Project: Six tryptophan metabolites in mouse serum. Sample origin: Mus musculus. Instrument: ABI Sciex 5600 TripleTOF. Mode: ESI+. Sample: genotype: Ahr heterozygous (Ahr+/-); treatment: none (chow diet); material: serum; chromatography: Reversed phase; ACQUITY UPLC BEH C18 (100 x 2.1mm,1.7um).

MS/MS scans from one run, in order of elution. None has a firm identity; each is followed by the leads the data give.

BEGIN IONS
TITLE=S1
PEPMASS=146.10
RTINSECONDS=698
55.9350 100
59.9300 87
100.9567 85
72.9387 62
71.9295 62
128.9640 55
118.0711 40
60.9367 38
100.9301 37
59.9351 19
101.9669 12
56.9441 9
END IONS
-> Reads as inorganic or metal-containing ion. Estimated probability 0.80.

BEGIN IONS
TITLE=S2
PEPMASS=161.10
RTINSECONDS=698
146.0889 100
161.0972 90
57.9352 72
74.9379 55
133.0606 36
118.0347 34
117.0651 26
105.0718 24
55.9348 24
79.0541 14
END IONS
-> Reads as inorganic or metal-containing ion. A better scan would help confirm this. Estimated probability 0.78.

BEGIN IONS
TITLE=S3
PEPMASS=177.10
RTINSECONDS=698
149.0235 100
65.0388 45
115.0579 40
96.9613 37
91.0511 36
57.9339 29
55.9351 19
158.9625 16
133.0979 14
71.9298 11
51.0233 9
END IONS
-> Reads as inorganic or metal-containing ion. A better scan would help confirm this. Estimated probability 0.78.

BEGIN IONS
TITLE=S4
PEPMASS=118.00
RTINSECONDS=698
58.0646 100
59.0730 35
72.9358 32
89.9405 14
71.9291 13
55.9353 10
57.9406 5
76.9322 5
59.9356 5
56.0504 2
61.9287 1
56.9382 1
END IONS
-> Reads as inorganic or metal-containing ion. A better scan would help confirm this. Estimated probability 0.78.

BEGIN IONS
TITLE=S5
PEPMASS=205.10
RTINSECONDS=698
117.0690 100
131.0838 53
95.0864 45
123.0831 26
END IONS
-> Reads as inorganic or metal-containing ion. A better scan would help confirm this. Estimated probability 0.78.

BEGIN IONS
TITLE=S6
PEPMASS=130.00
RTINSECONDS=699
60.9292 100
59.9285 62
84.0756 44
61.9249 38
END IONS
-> Reads as inorganic or metal-containing ion. Estimated probability 0.80.

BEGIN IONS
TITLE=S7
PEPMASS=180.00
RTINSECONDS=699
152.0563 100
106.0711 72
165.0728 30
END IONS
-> Reads as inorganic or metal-containing ion. A better scan would help confirm this. Estimated probability 0.78.

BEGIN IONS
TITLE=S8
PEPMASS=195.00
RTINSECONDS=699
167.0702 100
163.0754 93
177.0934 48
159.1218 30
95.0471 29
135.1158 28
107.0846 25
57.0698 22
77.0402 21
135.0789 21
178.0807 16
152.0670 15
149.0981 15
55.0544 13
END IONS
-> Not annotated.

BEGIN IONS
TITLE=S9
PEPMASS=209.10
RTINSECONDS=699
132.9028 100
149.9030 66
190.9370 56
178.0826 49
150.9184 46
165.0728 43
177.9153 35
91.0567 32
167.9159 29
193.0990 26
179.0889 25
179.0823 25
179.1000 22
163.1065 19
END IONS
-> Reads as inorganic or metal-containing ion. A better scan would help confirm this. Estimated probability 0.78.

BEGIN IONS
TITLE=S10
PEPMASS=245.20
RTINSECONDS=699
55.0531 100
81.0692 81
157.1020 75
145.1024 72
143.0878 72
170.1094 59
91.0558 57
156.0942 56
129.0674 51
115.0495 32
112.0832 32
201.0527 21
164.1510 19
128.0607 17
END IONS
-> Reads as inorganic or metal-containing ion. A better scan would help confirm this. Estimated probability 0.78.

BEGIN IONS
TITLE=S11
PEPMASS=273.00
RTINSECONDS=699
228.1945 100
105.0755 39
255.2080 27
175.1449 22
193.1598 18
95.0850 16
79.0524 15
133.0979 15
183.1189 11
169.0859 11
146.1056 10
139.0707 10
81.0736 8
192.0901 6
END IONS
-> No confident match or formula.

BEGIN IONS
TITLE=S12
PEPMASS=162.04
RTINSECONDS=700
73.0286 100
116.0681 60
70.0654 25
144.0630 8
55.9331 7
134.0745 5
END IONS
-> Fragments with one fitting formula: 73.0286 C3H5O2+.

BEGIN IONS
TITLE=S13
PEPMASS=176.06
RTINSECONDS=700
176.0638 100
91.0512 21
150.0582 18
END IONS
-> Reads as inorganic or metal-containing ion. A better scan would help confirm this. Estimated probability 0.78.

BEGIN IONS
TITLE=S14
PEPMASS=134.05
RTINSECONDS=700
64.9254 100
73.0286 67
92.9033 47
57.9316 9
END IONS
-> Reads as inorganic or metal-containing ion. A better scan would help confirm this. Estimated probability 0.78.

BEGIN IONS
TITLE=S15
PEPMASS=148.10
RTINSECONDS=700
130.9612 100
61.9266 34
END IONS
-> Reads as inorganic or metal-containing ion. A better scan would help confirm this. Estimated probability 0.78.

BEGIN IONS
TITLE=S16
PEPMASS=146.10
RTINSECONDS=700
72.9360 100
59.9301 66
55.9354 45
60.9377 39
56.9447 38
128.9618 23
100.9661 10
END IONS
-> Reads as inorganic or metal-containing ion. Estimated probability 0.80.

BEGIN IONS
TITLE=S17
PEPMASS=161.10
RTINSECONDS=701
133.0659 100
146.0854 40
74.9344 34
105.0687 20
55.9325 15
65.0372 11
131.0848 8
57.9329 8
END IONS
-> Reads as inorganic or metal-containing ion. A better scan would help confirm this. Estimated probability 0.78.

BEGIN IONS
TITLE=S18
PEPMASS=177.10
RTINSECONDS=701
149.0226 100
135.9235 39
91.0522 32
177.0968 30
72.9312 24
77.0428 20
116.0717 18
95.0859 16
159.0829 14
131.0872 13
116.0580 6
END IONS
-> Reads as inorganic or metal-containing ion. A better scan would help confirm this. Estimated probability 0.78.

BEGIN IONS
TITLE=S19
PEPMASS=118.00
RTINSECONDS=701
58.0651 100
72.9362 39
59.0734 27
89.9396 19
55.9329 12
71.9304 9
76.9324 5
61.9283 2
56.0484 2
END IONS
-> Reads as inorganic or metal-containing ion. Estimated probability 0.80.

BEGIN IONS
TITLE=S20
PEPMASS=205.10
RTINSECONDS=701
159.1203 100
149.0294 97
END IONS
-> Reads as inorganic or metal-containing ion. A better scan would help confirm this. Estimated probability 0.78.

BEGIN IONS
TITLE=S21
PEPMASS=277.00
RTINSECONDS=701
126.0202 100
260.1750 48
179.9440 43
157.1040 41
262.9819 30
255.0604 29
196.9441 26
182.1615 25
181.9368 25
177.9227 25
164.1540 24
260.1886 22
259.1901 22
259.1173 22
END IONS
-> Reads as inorganic or metal-containing ion. A better scan would help confirm this. Estimated probability 0.78.

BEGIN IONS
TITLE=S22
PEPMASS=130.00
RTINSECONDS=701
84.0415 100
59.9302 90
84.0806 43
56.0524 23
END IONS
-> Reads as inorganic or metal-containing ion. A better scan would help confirm this. Estimated probability 0.78.

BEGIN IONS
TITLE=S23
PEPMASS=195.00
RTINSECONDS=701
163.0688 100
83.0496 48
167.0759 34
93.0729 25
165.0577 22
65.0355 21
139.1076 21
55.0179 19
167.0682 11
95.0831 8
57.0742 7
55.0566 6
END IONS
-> Not annotated.

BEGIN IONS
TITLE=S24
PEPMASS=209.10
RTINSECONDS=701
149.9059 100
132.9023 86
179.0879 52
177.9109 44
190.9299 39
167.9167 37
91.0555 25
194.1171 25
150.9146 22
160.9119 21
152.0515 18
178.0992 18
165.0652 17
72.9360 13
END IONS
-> Reads as inorganic or metal-containing ion. Estimated probability 0.80.

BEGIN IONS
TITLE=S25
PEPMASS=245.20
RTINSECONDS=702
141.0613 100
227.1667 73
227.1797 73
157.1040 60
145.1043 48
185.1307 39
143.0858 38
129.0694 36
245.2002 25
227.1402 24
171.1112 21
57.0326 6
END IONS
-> Reads as inorganic or metal-containing ion. A better scan would help confirm this. Estimated probability 0.78. The spectrum may be mixed.

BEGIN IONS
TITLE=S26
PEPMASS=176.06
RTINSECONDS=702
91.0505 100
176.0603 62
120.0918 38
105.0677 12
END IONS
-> Reads as inorganic or metal-containing ion. A better scan would help confirm this. Estimated probability 0.78.

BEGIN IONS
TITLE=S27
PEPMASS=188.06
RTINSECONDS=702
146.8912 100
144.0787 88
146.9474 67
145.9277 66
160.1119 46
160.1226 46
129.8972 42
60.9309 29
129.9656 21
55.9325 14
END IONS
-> Reads as inorganic or metal-containing ion. A better scan would help confirm this. Estimated probability 0.78.

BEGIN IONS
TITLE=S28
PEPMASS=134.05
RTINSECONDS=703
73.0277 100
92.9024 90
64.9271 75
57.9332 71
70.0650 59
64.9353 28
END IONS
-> Reads as inorganic or metal-containing ion. A better scan would help confirm this. Estimated probability 0.78.

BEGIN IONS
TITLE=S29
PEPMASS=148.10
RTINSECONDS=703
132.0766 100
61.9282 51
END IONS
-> Reads as inorganic or metal-containing ion. A better scan would help confirm this. Estimated probability 0.78.
